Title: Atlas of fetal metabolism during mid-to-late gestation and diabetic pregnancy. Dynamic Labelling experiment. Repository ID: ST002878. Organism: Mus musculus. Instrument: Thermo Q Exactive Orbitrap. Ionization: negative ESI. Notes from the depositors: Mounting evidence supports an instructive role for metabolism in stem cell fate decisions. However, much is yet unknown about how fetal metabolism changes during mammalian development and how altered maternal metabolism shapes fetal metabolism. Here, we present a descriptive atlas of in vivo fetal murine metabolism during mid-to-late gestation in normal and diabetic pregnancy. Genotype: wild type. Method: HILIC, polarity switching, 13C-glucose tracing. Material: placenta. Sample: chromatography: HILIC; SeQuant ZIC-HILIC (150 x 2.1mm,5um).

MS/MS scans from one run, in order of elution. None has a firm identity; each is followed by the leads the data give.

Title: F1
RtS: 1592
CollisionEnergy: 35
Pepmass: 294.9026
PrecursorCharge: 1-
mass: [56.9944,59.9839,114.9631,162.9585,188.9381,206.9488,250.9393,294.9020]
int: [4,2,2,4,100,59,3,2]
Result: Likely inorganic or metal-containing ion. Confidence 0.80.

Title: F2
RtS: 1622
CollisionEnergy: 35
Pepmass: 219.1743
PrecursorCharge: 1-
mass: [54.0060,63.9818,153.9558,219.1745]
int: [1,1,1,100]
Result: Tentative composition C15H23O-.

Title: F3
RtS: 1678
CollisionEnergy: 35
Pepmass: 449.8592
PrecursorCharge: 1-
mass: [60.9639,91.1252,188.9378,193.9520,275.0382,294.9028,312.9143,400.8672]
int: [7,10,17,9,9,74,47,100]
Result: Likely inorganic or metal-containing ion. Confidence 0.80.
